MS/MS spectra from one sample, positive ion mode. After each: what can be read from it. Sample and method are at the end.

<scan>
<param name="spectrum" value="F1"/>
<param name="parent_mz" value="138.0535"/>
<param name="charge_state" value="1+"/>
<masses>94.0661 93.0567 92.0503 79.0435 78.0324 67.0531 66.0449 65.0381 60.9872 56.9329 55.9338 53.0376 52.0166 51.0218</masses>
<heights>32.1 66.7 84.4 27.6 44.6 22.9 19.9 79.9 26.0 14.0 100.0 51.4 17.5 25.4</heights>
<ann>"C6H8N+ (loss of CO2)" "" "C6H6N+ (loss of CH2O2)" "" "C5H4N+ (loss of C2H4O2)" "C5H7+ (loss of C2HNO2)" "" "C5H5+ (loss of C2H3NO2)" "" "" "" "C4H5+ (loss of C3H3NO2)" "C3H2N+ (loss of C4H6O2)" "C4H3+ (loss of C3H5NO2)"</ann>
</scan>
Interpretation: Ion formula C7H8NO2+; adduct and structure open. Class: Pyridines and derivatives. Retention time: 9 s.

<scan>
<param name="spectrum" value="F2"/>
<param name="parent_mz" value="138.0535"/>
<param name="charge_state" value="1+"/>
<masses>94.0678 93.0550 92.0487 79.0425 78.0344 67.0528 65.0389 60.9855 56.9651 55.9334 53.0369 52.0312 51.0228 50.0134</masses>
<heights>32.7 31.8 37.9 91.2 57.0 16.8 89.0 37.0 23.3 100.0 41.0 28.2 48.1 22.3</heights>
<ann>"" "" "C6H6N+ (loss of CH2O2)" "" "C5H4N+ (loss of C2H4O2)" "C5H7+ (loss of C2HNO2)" "C5H5+ (loss of C2H3NO2)" "" "" "" "C4H5+ (loss of C3H3NO2)" "" "C4H3+ (loss of C3H5NO2)" ""</ann>
</scan>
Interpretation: Ion formula C7H8NO2+; adduct and structure open. Class: Pyridines and derivatives. Retention time: 13 s.

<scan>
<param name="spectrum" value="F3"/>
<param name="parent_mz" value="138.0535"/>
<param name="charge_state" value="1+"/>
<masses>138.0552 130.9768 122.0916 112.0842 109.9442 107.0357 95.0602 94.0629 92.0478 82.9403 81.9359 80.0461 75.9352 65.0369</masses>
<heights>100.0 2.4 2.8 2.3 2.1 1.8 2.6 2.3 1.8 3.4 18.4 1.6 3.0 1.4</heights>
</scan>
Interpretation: Ion formula C7H8NO2+; adduct and structure open. This scan alone may not settle the call. Retention time: 14 s.

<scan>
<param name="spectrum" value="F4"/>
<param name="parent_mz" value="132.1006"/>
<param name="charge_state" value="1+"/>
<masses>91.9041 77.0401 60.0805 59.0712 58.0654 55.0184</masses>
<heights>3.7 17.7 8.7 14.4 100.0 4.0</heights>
<ann>"" "" "C3H10N+ (loss of C3H4O2)" "" "C3H8N+ (loss of C3H6O2)" "C3H3O+ (loss of C3H11NO)"</ann>
</scan>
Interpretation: Likely formula C6H13NO2 ([M+H]+, ion C6H14NO2+). Retention time: 18 s.
Candidates, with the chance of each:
- Alanine betaine, CC(C(=O)[O-])[N+](C)(C)C as [M+H]+, p=29%
- (2-methoxy-2-oxoethyl)-trimethylazanium, COC(=O)C[N+](C)(C)C as [M]+, p=7%
- Beta-alanine betaine, C[N+](C)(C)CCC(=O)[O-] as [M+H]+, p=4%
- (3-hydroxy-2-oxopropyl)-trimethylazanium, C[N+](C)(C)CC(=O)CO as [M]+, p=4%
- other, p=56%

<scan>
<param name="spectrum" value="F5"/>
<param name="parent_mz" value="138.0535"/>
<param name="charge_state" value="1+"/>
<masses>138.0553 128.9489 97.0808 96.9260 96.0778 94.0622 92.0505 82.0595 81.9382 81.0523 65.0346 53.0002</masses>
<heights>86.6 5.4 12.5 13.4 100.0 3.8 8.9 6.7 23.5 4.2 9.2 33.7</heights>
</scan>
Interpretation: Ion formula C7H8NO2+; adduct and structure open. This scan alone may not settle the call. Some main peaks are unassigned, so the spectrum may be mixed. Retention time: 18 s.

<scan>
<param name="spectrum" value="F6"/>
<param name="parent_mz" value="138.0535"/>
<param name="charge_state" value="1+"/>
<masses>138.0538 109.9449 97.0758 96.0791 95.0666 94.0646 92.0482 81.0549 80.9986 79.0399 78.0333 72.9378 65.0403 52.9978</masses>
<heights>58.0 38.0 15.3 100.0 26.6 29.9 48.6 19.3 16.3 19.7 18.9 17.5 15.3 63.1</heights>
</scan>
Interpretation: Ion formula C7H8NO2+; adduct and structure open. This scan alone may not settle the call. Some main peaks are unassigned, so the spectrum may be mixed. Retention time: 19 s.

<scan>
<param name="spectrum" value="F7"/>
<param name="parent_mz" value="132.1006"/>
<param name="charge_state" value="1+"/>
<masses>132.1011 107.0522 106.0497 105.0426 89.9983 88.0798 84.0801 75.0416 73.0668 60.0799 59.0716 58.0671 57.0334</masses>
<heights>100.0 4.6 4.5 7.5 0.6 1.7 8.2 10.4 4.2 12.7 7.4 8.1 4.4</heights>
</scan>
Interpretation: Ion formula probably C6H14NO2+. Retention time: 20 s.

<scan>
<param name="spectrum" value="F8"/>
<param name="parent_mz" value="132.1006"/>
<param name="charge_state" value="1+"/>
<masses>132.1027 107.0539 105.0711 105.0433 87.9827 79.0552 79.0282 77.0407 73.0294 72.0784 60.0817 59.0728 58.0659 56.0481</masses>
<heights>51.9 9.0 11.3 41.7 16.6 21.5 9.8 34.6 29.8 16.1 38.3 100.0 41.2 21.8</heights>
<ann>"C6H14NO2+ (precursor)" "" "" "" "" "C6H7+ (loss of 2 H2O + NH3)" "" "" "C3H5O2+ (loss of C3H9N)" "" "C3H10N+ (loss of C3H4O2)" "" "C3H8N+ (loss of C3H6O2)" "C3H6N+ (loss of C3H8O2)"</ann>
</scan>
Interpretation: Likely formula C6H13NO2 ([M+H]+, ion C6H14NO2+). Retention time: 20 s.

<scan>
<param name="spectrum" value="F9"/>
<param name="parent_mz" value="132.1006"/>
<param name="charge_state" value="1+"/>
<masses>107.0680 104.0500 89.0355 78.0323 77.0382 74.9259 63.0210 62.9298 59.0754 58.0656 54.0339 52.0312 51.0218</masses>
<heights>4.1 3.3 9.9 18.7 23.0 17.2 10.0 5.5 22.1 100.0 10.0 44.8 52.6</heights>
<ann>"" "" "" "" "" "" "" "" "" "C3H8N+ (loss of C3H6O2)" "" "" "C4H3+ (loss of C2H11NO2)"</ann>
</scan>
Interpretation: Likely formula C6H13NO2 ([M+H]+, ion C6H14NO2+). Retention time: 21 s.
Candidates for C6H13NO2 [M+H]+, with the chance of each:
- Alanine betaine, CC(C(=O)[O-])[N+](C)(C)C, p=10%
- other, p=90%

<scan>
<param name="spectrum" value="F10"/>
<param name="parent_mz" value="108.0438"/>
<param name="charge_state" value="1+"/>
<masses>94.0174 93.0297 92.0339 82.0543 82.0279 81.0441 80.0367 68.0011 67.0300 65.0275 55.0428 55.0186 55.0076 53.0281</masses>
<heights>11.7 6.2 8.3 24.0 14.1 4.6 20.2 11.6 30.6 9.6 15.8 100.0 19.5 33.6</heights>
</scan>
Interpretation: Ion formula probably C6H6NO+. Some main peaks are unassigned, so the spectrum may be mixed. Retention time: 22 s.

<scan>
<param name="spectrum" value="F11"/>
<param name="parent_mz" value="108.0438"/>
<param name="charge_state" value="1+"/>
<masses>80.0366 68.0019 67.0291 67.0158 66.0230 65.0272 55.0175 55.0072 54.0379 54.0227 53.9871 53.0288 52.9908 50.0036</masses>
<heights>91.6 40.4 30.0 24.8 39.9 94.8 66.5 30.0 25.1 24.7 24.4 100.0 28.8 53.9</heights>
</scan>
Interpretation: Ion formula probably C6H6NO+. Some main peaks are unassigned, so the spectrum may be mixed. Retention time: 22 s.

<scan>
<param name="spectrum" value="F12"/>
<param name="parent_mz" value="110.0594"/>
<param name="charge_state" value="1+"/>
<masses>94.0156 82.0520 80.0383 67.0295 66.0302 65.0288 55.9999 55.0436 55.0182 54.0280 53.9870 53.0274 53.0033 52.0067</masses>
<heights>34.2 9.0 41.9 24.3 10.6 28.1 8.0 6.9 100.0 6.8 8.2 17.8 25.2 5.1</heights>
<ann>"" "" "" "" "" "" "" "" "C3H3O+ (loss of C3H5N)" "" "" "" "C3HO+ (loss of C3H7N)" ""</ann>
</scan>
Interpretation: Likely formula C6H7NO ([M+H]+, ion C6H8NO+). Retention time: 22 s.
Candidates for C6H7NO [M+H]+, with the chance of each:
- Vince lactam, O=C1NC2C=CC1C2, p=16%
- other, p=84%

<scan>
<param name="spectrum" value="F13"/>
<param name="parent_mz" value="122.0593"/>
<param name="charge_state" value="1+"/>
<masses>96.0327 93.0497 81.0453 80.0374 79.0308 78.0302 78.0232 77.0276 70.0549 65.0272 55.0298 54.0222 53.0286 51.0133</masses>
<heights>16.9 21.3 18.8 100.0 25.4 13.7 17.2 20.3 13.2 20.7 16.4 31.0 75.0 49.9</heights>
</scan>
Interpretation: Ion formula probably C7H8NO+. Some main peaks are unassigned, so the spectrum may be mixed. Retention time: 23 s.

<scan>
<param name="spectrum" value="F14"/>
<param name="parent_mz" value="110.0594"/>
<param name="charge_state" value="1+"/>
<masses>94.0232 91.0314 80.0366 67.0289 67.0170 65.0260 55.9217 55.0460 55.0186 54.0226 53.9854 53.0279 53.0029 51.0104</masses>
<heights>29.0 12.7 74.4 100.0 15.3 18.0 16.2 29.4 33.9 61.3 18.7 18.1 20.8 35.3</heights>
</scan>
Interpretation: Ion formula C6H8NO+; adduct and structure open. This scan alone may not settle the call. Some main peaks are unassigned, so the spectrum may be mixed. Retention time: 24 s.

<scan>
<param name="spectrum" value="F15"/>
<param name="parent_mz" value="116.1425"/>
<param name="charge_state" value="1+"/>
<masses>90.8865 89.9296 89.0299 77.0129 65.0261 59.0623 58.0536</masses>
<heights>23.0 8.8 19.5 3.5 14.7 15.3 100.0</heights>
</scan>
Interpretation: Ion formula probably C7H18N+. This scan alone may not settle the call. Some main peaks are unassigned, so the spectrum may be mixed. Retention time: 24 s.

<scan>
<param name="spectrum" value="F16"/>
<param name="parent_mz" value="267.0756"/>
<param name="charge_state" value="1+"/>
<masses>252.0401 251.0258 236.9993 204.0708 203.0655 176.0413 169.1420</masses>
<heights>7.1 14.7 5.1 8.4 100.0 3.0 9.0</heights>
<ann>"" "" "" "" "C10H12NaO3+ (loss of H4N2S)" "" ""</ann>
</scan>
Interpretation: Ion formula probably C10H16N2NaO3S+. This scan alone may not settle the call. Retention time: 25 s.
Candidates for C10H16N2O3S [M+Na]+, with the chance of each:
- Cyclo(L-Pro-OMet), C[S+]([O-])CCC1NC(=O)C2CCCN2C1=O, p=26%
- other, p=74%

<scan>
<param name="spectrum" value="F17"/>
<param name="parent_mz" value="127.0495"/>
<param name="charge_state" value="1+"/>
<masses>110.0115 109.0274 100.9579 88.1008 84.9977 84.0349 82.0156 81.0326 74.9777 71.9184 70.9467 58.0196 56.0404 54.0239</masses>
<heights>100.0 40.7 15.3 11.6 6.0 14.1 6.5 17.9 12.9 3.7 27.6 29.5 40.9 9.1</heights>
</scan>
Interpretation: Ion formula probably C5H7N2O2+. This scan alone may not settle the call. Retention time: 25 s.

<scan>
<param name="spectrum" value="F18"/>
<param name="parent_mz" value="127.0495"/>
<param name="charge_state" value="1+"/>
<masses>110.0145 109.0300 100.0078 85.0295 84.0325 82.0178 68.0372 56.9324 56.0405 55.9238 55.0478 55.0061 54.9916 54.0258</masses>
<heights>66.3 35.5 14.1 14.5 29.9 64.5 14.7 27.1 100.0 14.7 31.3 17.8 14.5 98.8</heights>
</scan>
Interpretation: Ion formula probably C5H7N2O2+. This scan alone may not settle the call. Some main peaks are unassigned, so the spectrum may be mixed. Retention time: 25 s.

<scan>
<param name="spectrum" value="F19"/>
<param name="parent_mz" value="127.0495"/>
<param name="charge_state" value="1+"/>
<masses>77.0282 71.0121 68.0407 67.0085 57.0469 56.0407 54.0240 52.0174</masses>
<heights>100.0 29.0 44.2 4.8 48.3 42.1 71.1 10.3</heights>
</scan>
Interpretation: Ion formula probably C5H7N2O2+. Some main peaks are unassigned, so the spectrum may be mixed. Retention time: 26 s.

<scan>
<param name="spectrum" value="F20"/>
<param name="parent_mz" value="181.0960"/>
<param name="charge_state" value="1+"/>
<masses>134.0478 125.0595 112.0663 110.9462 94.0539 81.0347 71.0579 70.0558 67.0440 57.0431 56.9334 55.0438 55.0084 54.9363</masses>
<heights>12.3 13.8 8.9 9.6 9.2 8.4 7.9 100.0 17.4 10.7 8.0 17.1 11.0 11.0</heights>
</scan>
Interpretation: Ion formula probably C9H13N2O2+. This scan alone may not settle the call. Some main peaks are unassigned, so the spectrum may be mixed. Retention time: 26 s.

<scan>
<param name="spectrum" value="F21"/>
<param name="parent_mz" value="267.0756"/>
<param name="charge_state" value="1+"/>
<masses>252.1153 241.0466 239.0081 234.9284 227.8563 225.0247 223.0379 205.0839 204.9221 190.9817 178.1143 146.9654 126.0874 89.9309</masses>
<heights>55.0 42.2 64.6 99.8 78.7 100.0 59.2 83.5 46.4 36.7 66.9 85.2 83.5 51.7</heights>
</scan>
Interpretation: Ion formula probably C10H16N2NaO3S+. This scan alone may not settle the call. Retention time: 27 s.

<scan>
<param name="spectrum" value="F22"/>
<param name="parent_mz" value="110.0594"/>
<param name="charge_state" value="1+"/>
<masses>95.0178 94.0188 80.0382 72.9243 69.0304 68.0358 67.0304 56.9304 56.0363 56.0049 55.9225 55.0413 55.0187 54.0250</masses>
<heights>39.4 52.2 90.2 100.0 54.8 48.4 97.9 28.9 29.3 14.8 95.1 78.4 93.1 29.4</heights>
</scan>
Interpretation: Ion formula C6H8NO+; adduct and structure open. This scan alone may not settle the call. Some main peaks are unassigned, so the spectrum may be mixed. Retention time: 29 s.

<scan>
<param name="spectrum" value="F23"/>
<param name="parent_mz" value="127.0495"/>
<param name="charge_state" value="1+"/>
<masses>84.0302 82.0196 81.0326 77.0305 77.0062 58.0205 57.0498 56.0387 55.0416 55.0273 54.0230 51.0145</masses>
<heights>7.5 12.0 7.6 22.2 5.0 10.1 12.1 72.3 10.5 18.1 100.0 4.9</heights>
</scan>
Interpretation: Ion formula probably C5H7N2O2+. This scan alone may not settle the call. Some main peaks are unassigned, so the spectrum may be mixed. Retention time: 29 s.

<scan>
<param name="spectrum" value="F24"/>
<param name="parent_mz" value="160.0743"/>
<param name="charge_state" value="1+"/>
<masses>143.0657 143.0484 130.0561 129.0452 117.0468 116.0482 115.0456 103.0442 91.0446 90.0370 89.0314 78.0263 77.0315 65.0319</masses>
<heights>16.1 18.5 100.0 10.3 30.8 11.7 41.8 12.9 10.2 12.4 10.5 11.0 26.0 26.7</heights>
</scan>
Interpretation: Ion formula C10H10NO+; adduct and structure open. This scan alone may not settle the call. Some main peaks are unassigned, so the spectrum may be mixed. Retention time: 32 s.

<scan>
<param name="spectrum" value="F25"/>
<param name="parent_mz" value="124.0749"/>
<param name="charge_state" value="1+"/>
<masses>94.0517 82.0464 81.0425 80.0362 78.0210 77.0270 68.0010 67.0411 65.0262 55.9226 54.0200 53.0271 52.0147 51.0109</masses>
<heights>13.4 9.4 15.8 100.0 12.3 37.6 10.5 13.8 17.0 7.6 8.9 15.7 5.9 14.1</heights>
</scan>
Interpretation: Ion formula probably C7H10NO+. This scan alone may not settle the call. Some main peaks are unassigned, so the spectrum may be mixed. Retention time: 34 s.

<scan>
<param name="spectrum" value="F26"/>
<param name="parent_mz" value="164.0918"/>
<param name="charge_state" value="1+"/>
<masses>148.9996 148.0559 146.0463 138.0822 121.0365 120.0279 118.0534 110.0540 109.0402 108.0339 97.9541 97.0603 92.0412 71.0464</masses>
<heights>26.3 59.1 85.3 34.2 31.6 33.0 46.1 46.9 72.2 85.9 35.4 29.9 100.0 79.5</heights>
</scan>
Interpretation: Ion formula C7H10N5+; adduct and structure open. This scan alone may not settle the call. Retention time: 34 s.

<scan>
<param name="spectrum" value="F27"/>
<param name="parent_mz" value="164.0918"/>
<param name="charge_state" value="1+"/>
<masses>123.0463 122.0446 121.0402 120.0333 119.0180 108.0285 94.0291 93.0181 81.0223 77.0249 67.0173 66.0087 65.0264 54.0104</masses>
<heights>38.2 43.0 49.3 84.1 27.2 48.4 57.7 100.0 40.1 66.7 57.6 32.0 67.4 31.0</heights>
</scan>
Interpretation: Ion formula probably C7H10N5+. This scan alone may not settle the call. Some main peaks are unassigned, so the spectrum may be mixed. Retention time: 34 s.

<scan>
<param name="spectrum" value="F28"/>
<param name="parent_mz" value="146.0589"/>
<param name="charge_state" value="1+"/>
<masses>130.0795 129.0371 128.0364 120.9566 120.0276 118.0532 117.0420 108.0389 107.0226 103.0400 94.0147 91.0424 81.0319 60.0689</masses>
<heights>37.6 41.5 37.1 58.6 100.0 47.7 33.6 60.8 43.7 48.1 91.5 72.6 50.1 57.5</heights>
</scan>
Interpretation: Ion formula probably C9H8NO+. This scan alone may not settle the call. Retention time: 34 s.

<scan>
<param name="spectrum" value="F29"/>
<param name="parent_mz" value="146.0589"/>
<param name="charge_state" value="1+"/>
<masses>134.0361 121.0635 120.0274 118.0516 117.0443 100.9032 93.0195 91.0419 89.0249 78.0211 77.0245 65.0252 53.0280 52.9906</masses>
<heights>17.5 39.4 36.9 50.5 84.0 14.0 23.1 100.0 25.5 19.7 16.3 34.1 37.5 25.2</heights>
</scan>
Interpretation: Ion formula probably C9H8NO+. This scan alone may not settle the call. Retention time: 34 s.

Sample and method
Source: Antarctic bacteria
Mass spectrometer: Agilent QTOF
Run details: treatment: untreated control; medium: ISP2
Data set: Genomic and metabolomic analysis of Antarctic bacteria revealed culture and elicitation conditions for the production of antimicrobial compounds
